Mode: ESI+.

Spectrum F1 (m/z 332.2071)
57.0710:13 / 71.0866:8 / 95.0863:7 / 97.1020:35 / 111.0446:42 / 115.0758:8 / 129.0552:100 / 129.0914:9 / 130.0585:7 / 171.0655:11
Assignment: Likely formula C16H26O6 ([M+NH4]+, ion C16H30NO6+). Estimated probability 0.84. tR 12.8 min.
Fragment ions: 171.0655: C8H11O4+; 129.0914: C7H13O2+; 129.0552: C6H9O3+; 115.0758: C6H11O2+; 111.0446: C6H7O2+; 97.1020: C7H13+; 95.0863: C7H11+; 71.0866: C5H11+; 57.0710: C4H9+

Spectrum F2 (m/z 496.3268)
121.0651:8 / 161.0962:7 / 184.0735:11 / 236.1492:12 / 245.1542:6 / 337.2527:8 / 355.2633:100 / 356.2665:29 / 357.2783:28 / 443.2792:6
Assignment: [M+NH4]+ of C27H42O7; a weak lead is CC(=O)C(=O)OC1CCC2(C)C(C1)CC(O)C1C2CC(O)C2(C)C(C(C)CCC(=O)O)CCC12 or something close to it. Estimated probability 0.51. tR 12.4 min.
Fragment ions: 443.2792: C27H39O5+ loss of 2 H2O + NH3; 355.2633: C24H35O2+; 337.2527: C24H33O+; 245.1542: C16H21O2+; 236.1492: C10H22NO5+; 184.0735: C9H12O4+•; 161.0962: C11H13O+; 121.0651: C8H9O+
Chance of each structure for C27H42O7 [M+NH4]+: 36% CC(=O)C(=O)OC1CCC2(C)C(C1)CC(O)C1C2CC(O)C2(C)C(C(C)CCC(=O)O)CCC12; 3% COC(=O)CCC(C)C1CCC2C3C(OC=O)CC4CC(O)CCC4(C)C3CC(OC=O)C12C; 61% something else

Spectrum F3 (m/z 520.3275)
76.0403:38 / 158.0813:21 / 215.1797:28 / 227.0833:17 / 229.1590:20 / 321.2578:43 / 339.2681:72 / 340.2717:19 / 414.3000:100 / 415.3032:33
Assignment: Likely formula C29H45NO7 ([M+H]+, ion C29H46NO7+). Estimated probability 0.80. tR 12.5 min.
Fragment ions: 414.3000: C26H40NO3+; 339.2681: C24H35O+; 321.2578: C24H33+; 229.1590: C16H21O+; 215.1797: C16H23+; 158.0813: C7H12NO3+; 76.0403: C2H6NO2+
Chance of each structure for C29H45NO7 [M+H]+: 10% CC(=O)C(=O)OC1CCC2(C)C(CCC3C2CC(O)C2(C)C(C(C)CCC(=O)NCC(=O)O)CCC32)C1 (in silico); 90% something else

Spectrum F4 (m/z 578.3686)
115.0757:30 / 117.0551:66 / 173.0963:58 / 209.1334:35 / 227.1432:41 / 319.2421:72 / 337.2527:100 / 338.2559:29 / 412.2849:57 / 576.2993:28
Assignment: Tentative composition C32H52NO8+. Estimated probability 0.70. tR 12.4 min.
Fragment ions: 412.2849: C26H38NO3+; 337.2527: C24H33O+; 227.1432: C16H19O+; 209.1334: C16H17+; 173.0963: C12H13O+; 117.0551: C5H9O3+; 115.0757: C6H11O2+

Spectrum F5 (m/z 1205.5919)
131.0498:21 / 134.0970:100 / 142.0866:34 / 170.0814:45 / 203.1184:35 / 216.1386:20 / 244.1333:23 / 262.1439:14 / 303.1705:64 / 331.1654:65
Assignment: Small ions: 142.0866 C7H12NO2+, 134.0970 C9H12N+. No confident formula. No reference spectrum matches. tR 12.4 min.

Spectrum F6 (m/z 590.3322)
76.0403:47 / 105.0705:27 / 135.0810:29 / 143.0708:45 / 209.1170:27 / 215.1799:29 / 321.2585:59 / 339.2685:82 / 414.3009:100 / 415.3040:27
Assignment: Tentative composition C32H48NO9+. Class: Steroids and steroid derivatives. Estimated probability 0.77. tR 12.3 min.
Fragment ions: 414.3009: C26H40NO3+; 339.2685: C24H35O+; 321.2585: C24H33+; 215.1799: C16H23+; 209.1170: C12H17O3+; 135.0810: C9H11O+; 105.0705: C8H9+; 76.0403: C2H6NO2+

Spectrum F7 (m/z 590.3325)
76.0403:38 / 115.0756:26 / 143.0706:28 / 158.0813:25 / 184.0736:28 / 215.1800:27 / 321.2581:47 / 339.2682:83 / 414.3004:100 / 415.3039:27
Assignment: Tentative composition C32H48NO9+. Class: Steroids and steroid derivatives. Estimated probability 0.77. tR 12.5 min.
Fragment ions: 414.3004: C26H40NO3+; 339.2682: C24H35O+; 321.2581: C24H33+; 215.1800: C16H23+; 184.0736: C9H12O4+•; 158.0813: C7H12NO3+; 115.0756: C6H11O2+; 76.0403: C2H6NO2+

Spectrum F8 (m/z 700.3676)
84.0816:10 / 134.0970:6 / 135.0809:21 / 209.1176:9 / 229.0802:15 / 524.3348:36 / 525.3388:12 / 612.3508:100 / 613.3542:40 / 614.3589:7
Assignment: Tentative composition C36H55NNaO11+. Estimated probability 0.53. tR 12.8 min.
Fragment ions: 612.3508: C33H51NNaO8+ loss of C3H4O3; 524.3348: C30H47NNaO5+; 209.1176: C12H17O3+; 135.0809: C9H11O+; 134.0970: C9H12N+; 84.0816: C5H10N+

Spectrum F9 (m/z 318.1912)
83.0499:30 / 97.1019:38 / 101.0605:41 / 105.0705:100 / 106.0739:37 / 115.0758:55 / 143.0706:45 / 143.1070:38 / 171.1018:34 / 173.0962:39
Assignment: Likely formula C15H24O6 ([M+NH4]+, ion C15H28NO6+). Estimated probability 0.75. tR 12.5 min.
Fragment ions: 173.0962: C12H13O+; 171.1018: C9H15O3+; 143.1070: C8H15O2+; 115.0758: C6H11O2+; 105.0705: C8H9+; 101.0605: C5H9O2+; 97.1019: C7H13+; 83.0499: C5H7O+

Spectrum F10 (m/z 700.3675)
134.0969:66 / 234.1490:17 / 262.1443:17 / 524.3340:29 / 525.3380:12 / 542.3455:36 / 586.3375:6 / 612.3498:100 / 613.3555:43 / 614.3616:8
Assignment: Tentative composition C36H55NNaO11+. Estimated probability 0.53. tR 12.3 min.
Fragment ions: 542.3455: C30H49NNaO6+; 262.1443: C15H20NO3+; 234.1490: C14H20NO2+; 134.0969: C9H12N+

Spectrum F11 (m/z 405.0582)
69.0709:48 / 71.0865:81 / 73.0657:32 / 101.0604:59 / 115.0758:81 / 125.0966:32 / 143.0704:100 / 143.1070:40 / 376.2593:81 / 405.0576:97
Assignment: Small ions: 143.1070 C8H15O2+, 125.0966 C8H13O+, 115.0758 C6H11O2+, 101.0604 C5H9O2+, 73.0657 C4H9O+. No confident formula. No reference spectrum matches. tR 12.5 min.

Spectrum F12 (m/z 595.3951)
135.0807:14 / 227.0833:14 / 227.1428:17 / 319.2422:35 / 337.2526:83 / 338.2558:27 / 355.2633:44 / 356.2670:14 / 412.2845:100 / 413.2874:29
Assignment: Tentative composition C32H55N2O8+. Class: Steroids and steroid derivatives. Estimated probability 0.82. tR 12.5 min.
Fragment ions: 412.2845: C23H40O6+•; 355.2633: C24H35O2+; 319.2422: C24H31+; 227.1428: C16H19O+; 135.0807: C9H11O+

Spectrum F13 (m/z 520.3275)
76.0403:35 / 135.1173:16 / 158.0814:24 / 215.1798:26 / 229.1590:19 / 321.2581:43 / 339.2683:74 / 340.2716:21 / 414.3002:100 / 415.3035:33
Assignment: Likely formula C29H45NO7 ([M+H]+, ion C29H46NO7+). Estimated probability 0.81. tR 12.4 min.
Fragment ions: 414.3002: C26H40NO3+; 339.2683: C24H35O+; 321.2581: C24H33+; 229.1590: C16H21O+; 215.1798: C16H23+; 158.0814: C7H12NO3+; 135.1173: C10H15+; 76.0403: C2H6NO2+
Chance of each structure for C29H45NO7 [M+H]+: 10% CC(=O)C(=O)OC1CCC2(C)C(CCC3C2CC(O)C2(C)C(C(C)CCC(=O)NCC(=O)O)CCC32)C1 (in silico); 90% something else

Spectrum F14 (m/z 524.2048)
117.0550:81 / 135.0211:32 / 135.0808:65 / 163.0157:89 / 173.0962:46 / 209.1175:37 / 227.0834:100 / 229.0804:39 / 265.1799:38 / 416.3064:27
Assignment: Small ions: 135.0808 C9H11O+, 117.0550 C5H9O3+. No confident formula. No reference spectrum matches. tR 12.5 min.

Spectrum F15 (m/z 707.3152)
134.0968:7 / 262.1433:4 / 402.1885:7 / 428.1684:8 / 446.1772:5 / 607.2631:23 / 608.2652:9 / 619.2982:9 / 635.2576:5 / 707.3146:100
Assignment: Small ions: 134.0968 C9H12N+. Ranked ion formulas (unconfirmed): C36H48N2NaO11+ (score 0.08, explains 100%). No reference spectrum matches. tR 12.5 min.

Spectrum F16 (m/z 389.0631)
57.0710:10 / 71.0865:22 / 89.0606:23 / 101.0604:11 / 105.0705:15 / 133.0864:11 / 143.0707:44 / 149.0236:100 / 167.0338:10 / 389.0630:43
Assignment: Likely formula C17H18O8 ([M+K]+, ion C17H18KO8+). A better scan would help confirm this. Estimated probability 0.76. tR 12.3 min.
Fragment ions: 389.0630: precursor; 167.0338: C8H7O4+; 149.0236: C8H5O3+; 133.0864: C6H13O3+; 105.0705: C8H9+; 101.0604: C5H9O2+; 89.0606: C4H9O2+; 71.0865: C5H11+; 57.0710: C4H9+

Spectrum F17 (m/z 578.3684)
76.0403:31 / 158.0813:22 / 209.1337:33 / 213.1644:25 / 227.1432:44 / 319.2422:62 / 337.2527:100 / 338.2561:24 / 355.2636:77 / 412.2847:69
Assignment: Likely formula C32H51NO8 ([M+H]+, ion C32H52NO8+). Estimated probability 0.82. tR 12.8 min.
Fragment ions: 412.2847: C26H38NO3+; 355.2636: C24H35O2+; 337.2527: C24H33O+; 227.1432: C16H19O+; 213.1644: C16H21+; 209.1337: C16H17+; 158.0813: C7H12NO3+; 76.0403: C2H6NO2+

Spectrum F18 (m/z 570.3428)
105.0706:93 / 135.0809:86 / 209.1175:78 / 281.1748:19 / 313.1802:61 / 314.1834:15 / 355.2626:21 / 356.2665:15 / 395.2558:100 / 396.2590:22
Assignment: Small ions: 135.0809 C9H11O+, 105.0706 C8H9+. No confident formula. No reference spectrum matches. tR 12.5 min.

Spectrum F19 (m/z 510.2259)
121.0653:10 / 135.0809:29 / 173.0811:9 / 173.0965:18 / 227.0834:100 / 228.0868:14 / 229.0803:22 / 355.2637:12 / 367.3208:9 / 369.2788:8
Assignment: Tentative composition C26H37ClNO7+. Estimated probability 0.68. tR 12.5 min.
Fragment ions: 369.2788: C25H37O2+; 355.2637: C24H35O2+; 227.0834: C12H16ClO2+; 173.0965: C12H13O+; 173.0811: C8H13O4+; 135.0809: C9H11O+; 121.0653: C8H9O+

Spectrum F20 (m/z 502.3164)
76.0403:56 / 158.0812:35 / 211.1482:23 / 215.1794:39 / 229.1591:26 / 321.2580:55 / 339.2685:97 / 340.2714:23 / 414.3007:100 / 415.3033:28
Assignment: Tentative composition C29H44NO6+. Another ion of the same compound would help confirm this. Estimated probability 0.66. tR 12.4 min.
Fragment ions: 414.3007: C26H40NO3+ loss of C3H4O3; 339.2685: C24H35O+; 321.2580: C24H33+; 229.1591: C16H21O+; 215.1794: C16H23+; 211.1482: C16H19+; 158.0812: C7H12NO3+; 76.0403: C2H6NO2+

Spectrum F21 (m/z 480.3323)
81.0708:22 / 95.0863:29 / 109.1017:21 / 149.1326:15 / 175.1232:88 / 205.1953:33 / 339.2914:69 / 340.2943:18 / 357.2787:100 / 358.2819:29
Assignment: Tentative composition C27H46NO6+. Estimated probability 0.59. tR 12.5 min.
Fragment ions: 357.2787: C24H37O2+; 339.2914: C21H39O3+; 205.1953: C15H25+; 149.1326: C11H17+; 109.1017: C8H13+; 95.0863: C7H11+; 81.0708: C6H9+

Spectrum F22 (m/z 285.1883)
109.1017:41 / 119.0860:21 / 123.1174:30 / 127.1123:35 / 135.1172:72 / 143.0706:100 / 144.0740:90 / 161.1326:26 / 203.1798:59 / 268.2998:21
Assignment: Small ions: 135.1172 C10H15+, 127.1123 C8H15O+, 123.1174 C9H15+, 109.1017 C8H13+. No confident formula. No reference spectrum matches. tR 12.3 min.

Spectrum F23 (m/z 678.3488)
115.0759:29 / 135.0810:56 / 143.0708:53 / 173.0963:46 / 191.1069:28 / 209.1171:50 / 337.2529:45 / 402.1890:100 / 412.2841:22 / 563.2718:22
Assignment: Small ions: 135.0810 C9H11O+, 115.0759 C6H11O2+. No confident formula. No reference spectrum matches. tR 12.3 min.

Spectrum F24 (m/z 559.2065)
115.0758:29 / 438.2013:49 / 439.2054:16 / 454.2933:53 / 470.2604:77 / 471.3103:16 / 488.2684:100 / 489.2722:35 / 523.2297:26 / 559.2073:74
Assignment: Small ions: 115.0758 C6H11O2+. No confident formula. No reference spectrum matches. tR 12.4 min.

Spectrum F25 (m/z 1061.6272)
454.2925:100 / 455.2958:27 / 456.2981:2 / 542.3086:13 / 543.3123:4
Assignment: Likely formula C29H45NO7 ([2M+Na]+, ion C58H90N2NaO14+). Another ion of the same compound would help confirm this. Estimated probability 0.75. tR 12.4 min.
Fragment ions: 454.2925: C26H41NNaO4+

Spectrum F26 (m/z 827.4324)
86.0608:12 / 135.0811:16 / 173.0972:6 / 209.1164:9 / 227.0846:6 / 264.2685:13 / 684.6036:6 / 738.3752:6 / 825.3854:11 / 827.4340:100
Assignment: Small ions: 135.0811 C9H11O+, 86.0608 C4H8NO+. No confident formula. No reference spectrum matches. tR 12.8 min.

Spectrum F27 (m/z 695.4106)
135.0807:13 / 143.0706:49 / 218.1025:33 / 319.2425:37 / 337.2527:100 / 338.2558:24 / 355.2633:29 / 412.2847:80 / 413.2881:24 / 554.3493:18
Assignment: Likely formula C36H55NO11 ([M+NH4]+, ion C36H59N2O11+). Class: Steroids and steroid derivatives. Estimated probability 0.88. tR 12.6 min.
Fragment ions: 554.3493: C33H48NO6+; 412.2847: C26H38NO3+; 355.2633: C24H35O2+; 337.2527: C24H33O+; 319.2425: C24H31+; 218.1025: C9H16NO5+; 135.0807: C9H11O+

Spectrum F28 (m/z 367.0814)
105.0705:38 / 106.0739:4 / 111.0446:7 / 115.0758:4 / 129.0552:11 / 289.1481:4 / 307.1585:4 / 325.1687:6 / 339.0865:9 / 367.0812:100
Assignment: Ranked ion formulas (unconfirmed): C20H15O7+ (score 0.58, explains 60%). Top candidate: [M+H]+ of C20H14O7. If C20H15O7+: main product ions: 339.0865 C19H15O6+, 111.0446 C6H7O2+, 105.0705 C8H9+. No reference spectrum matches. tR 12.5 min.

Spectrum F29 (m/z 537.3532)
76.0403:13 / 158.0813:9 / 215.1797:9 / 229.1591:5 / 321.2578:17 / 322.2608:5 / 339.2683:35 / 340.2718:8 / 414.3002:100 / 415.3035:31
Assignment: [M+H]+ of C29H48N2O7; probably CC(CCC(=O)NCC(=O)O)C1CCC2C3C(O)CC4CC(NC(CO)C(=O)O)CCC4(C)C3CCC12C or a near isomer. Class: Steroids and steroid derivatives. Estimated probability 0.72. tR 12.3 min.
Fragment ions: 414.3002: C26H40NO3+; 339.2683: C24H35O+; 229.1591: C16H21O+; 215.1797: C16H23+; 158.0813: C7H12NO3+; 76.0403: C2H6NO2+

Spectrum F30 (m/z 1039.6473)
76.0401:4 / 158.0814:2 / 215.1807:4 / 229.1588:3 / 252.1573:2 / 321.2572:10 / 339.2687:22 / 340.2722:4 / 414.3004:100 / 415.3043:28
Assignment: Likely formula C29H45NO7 ([2M+H]+, ion C58H91N2O14+). Another ion of the same compound would help confirm this. Estimated probability 0.83. tR 12.5 min.
Fragment ions: 414.3004: C26H40NO3+; 339.2687: C24H35O+

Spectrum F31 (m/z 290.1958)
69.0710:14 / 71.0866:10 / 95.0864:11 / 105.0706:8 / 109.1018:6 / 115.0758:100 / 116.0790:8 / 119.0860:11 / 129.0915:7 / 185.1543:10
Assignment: Likely formula C14H24O5 ([M+NH4]+, ion C14H28NO5+). Estimated probability 0.79. tR 12.7 min.
Fragment ions: 185.1543: C11H21O2+; 129.0915: C7H13O2+; 119.0860: C9H11+; 115.0758: C6H11O2+; 109.1018: C8H13+; 105.0706: C8H9+; 95.0864: C7H11+; 71.0866: C5H11+; 69.0710: C5H9+

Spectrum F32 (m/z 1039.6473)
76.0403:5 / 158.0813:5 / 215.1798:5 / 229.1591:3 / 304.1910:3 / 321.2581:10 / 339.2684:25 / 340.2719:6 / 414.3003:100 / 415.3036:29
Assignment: Likely formula C29H45NO7 ([2M+H]+, ion C58H91N2O14+). Another ion of the same compound would help confirm this. Estimated probability 0.82. tR 12.3 min.
Fragment ions: 414.3003: C26H40NO3+; 339.2684: C24H35O+; 321.2581: C24H33+; 215.1798: C16H23+; 158.0813: C7H12NO3+; 76.0403: C2H6NO2+

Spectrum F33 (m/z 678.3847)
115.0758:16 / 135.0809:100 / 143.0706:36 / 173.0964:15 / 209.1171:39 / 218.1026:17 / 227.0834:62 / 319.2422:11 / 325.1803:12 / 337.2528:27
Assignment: Tentative composition C36H56NO11+. A better scan would help confirm this. Estimated probability 0.76. tR 12.8 min.
Fragment ions: 337.2528: C24H33O+; 325.1803: C21H25O3+; 319.2422: C24H31+; 218.1026: C9H16NO5+; 209.1171: C12H17O3+; 173.0964: C12H13O+; 135.0809: C9H11O+; 115.0758: C6H11O2+

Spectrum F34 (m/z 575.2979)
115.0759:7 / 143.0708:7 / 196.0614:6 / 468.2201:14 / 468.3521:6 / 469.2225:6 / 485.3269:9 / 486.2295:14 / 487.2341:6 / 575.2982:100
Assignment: Small ions: 115.0759 C6H11O2+. No confident formula. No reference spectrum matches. tR 12.5 min.

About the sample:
Organism: Fusarium fujikuroi
Acquired on: Q Exactive
Study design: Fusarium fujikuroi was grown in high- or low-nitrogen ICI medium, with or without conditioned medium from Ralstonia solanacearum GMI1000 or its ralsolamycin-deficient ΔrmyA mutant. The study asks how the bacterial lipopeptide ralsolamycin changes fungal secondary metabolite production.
Run details: treatment: conditioned medium of R. solanacearum GMI1000 (ralsolamycin producer); material: culture extract; medium: high-nitrogen ICI medium (60 mM NH4NO3)
Data set: Fusarium
